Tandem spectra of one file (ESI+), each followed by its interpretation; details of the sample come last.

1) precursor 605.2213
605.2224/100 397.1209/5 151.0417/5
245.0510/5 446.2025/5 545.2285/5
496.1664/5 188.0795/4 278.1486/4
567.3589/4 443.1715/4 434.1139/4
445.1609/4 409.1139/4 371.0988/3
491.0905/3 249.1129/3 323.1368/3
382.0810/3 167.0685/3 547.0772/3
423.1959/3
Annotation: Ion formula probably C28H38NaO13+. A better scan would help confirm this. Eluted at 2.7 min.

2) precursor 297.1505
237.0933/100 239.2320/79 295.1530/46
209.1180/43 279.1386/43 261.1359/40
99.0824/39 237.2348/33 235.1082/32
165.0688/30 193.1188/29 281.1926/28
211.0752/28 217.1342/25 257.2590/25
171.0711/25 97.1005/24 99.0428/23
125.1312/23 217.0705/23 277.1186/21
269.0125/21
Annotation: The ion is C19H21O3+. A better scan would help confirm this. Some main peaks are unassigned, so the spectrum may be mixed. Eluted at 2.8 min.

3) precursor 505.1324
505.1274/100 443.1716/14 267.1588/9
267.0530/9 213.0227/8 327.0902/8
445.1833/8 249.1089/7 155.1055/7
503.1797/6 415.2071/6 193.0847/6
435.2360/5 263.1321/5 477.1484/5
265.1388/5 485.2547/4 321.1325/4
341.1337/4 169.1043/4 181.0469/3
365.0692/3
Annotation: Ion formula probably C22H26NaO12+. A better scan would help confirm this. Eluted at 2.8 min.

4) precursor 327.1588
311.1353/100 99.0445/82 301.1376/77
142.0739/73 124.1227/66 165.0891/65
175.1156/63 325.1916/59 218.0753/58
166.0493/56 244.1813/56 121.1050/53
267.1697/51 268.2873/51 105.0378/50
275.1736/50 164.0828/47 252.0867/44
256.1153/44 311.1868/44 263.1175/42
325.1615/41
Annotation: Ion formula probably C20H23O4+. Some main peaks are unassigned, so the spectrum may be mixed. Eluted at 3.0 min.

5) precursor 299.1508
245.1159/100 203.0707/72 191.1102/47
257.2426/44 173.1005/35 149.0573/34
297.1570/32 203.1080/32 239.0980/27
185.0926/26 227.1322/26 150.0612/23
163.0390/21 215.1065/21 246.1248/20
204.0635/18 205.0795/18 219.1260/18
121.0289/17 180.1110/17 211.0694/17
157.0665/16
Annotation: Ion formula probably C15H23O6+. A better scan would help confirm this. Some main peaks are unassigned, so the spectrum may be mixed. Eluted at 2.5 min.

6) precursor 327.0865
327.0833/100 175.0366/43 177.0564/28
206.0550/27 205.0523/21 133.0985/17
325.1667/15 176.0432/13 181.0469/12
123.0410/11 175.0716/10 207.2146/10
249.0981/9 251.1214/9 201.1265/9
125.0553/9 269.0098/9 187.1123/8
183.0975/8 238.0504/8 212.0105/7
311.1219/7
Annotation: Ion formula probably C18H15O6+. A better scan would help confirm this. Some main peaks are unassigned, so the spectrum may be mixed. Eluted at 2.6 min.

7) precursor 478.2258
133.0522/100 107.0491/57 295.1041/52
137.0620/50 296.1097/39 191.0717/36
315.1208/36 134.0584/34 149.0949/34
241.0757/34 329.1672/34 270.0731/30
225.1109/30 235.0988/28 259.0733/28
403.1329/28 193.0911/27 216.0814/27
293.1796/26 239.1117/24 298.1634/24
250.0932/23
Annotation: Ion formula probably C21H36NO11+. Eluted at 2.5 min.
Fragment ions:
  315.1208: C18H19O5+ (C3H17NO6 lost)
  298.1634: C15H24NO5+ (C6H12O6 lost)
  295.1041: C11H19O9+ (C10H17NO2 lost)
  259.0733: C18H11O2+
  250.0932: C9H16NO7+
  239.1117: C9H19O7+
  225.1109: C12H17O4+
  216.0814: C16H10N+
  149.0949: C10H13O+
  107.0491: C7H7O+

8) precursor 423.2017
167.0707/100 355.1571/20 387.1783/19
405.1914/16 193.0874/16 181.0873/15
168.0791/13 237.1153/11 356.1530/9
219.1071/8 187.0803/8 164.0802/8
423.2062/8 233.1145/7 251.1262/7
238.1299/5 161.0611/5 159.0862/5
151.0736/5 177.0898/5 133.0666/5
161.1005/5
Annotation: Ion formula probably C22H31O8+. A better scan would help confirm this. Eluted at 2.9 min.
Candidates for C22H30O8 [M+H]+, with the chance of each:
  0.21 5,5'-Dimethoxysecoisolariciresinol, COc1cc(CC(CO)C(CO)Cc2cc(OC)c(O)c(OC)c2)cc(OC)c1O
  0.79 something else
Fragment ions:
  405.1914: C22H29O7+ (H2O lost)
  387.1783: C22H27O6+ (2 H2O lost)
  251.1262: C14H19O4+ (C8H12O4 lost)
  177.0898: C11H13O2+
  167.0707: C9H11O3+

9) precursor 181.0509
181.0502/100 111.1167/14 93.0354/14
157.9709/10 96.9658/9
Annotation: Ion formula probably C9H9O4+. A better scan would help confirm this. Eluted at 2.9 min.

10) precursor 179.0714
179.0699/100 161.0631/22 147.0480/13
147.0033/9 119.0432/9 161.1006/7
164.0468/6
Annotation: Ion formula probably C10H11O3+. A better scan would help confirm this. Eluted at 3.0 min.

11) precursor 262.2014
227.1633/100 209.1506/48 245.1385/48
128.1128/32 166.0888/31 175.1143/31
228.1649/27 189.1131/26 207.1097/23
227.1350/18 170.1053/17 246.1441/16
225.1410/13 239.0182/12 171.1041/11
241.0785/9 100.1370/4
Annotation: Ion formula probably C13H28NO4+. Some main peaks are unassigned, so the spectrum may be mixed. Eluted at 3.0 min.

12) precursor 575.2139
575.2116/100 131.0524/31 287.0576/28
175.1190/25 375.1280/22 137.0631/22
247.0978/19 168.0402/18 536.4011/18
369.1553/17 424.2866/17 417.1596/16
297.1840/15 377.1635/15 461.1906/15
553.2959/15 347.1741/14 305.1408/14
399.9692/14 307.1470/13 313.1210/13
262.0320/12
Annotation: Ion formula probably C27H36NaO12+. A better scan would help confirm this. Eluted at 2.9 min.

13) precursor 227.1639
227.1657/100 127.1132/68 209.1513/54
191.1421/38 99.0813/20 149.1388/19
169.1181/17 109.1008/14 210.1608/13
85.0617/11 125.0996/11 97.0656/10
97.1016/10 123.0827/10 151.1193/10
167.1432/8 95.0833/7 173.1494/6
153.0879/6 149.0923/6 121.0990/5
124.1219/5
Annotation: The ion is C13H23O3+. A better scan would help confirm this. Eluted at 2.9 min.

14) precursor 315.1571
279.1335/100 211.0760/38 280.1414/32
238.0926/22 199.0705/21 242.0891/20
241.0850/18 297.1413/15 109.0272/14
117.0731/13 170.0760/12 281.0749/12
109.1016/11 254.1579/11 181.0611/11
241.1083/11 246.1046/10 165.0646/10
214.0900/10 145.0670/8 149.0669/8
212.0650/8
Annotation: The ion is C19H23O4+. A better scan would help confirm this. Eluted at 2.7 min.

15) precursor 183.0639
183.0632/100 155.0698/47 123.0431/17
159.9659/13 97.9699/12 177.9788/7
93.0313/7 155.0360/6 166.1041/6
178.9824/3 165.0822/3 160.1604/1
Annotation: [M+H]+ of C9H10O4; a weak lead is Syringaldehyde, COc1cc(C=O)cc(OC)c1O or something close to it. Likely class: Phenols. Eluted at 2.6 min.
Candidates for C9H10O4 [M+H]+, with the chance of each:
  0.10 Syringaldehyde, COc1cc(C=O)cc(OC)c1O
  0.07 COC1=C(OC)C2OC2(C=O)C=C1
  0.03 3,4-Dimethoxy-5-hydroxybenzaldehyde, COc1cc(C=O)cc(O)c1OC
  0.80 something else
Fragment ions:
  183.0632: C9H11O4+ (precursor)
  155.0698: C8H11O3+ (CO lost)
  123.0431: C7H7O2+ (C2H4O2 lost)

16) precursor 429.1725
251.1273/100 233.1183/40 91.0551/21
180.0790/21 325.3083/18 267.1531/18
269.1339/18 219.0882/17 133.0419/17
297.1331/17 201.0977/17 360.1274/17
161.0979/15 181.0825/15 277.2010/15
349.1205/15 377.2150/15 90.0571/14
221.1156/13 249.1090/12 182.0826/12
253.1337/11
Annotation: Losses from the precursor: C5H8O4 to 297.1331, C6H12O6 to 249.1090. Fragments with one fitting formula: 91.0551 C7H7+. Commonly read as 91.0551 (benzyl or tropylium), though other structures fit. Eluted at 2.7 min.

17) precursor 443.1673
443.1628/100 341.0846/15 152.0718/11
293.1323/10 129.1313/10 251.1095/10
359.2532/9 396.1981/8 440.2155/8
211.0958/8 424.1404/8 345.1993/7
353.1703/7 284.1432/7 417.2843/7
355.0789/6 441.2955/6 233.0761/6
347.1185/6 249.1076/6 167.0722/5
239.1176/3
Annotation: Ion formula probably C22H28NaO8+. A better scan would help confirm this. Eluted at 2.9 min.

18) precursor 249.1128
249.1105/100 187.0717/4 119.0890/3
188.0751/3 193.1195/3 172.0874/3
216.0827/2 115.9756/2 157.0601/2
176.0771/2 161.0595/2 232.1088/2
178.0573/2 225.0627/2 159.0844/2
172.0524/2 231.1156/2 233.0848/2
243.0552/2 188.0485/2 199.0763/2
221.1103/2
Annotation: The ion is C14H17O4+. A better scan would help confirm this. Eluted at 2.8 min.

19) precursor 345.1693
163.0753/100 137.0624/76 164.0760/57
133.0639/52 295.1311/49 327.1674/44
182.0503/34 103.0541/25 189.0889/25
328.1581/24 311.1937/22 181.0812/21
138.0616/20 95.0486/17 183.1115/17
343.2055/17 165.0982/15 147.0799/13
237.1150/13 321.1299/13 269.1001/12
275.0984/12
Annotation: The ion is C20H25O5+. Some main peaks are unassigned, so the spectrum may be mixed. Eluted at 2.9 min.

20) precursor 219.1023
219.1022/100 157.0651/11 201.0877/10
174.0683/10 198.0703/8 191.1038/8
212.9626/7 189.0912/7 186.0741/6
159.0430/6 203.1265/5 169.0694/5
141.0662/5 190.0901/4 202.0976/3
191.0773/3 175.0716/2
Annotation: The ion is C13H15O3+. A better scan would help confirm this. Eluted at 2.7 min.

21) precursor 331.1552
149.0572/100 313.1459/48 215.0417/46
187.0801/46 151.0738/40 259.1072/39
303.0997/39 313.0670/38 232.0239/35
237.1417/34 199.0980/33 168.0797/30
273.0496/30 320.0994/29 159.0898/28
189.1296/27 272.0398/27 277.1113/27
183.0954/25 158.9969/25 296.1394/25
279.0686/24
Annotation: The ion is C19H23O5+. A better scan would help confirm this. Some main peaks are unassigned, so the spectrum may be mixed. Eluted at 2.7 min.

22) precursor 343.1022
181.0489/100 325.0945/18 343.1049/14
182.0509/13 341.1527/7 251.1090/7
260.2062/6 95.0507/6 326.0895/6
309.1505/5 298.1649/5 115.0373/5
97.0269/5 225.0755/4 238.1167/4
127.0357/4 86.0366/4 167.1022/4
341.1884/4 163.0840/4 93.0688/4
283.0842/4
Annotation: C15H19O9+; most likely C15H18O9 as [M+H]+. No structure assigned. Eluted at 2.8 min.
Fragment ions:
  343.1049: C15H19O9+ (precursor)
  225.0755: C11H13O5+ (C4H6O4 lost)
  181.0489: C9H9O4+ (C6H10O5 lost)
  97.0269: C5H5O2+

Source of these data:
MS platform: maXis
Study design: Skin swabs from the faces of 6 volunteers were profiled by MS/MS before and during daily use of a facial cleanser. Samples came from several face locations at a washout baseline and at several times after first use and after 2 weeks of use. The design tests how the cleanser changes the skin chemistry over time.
This injection: run type: blank
Title: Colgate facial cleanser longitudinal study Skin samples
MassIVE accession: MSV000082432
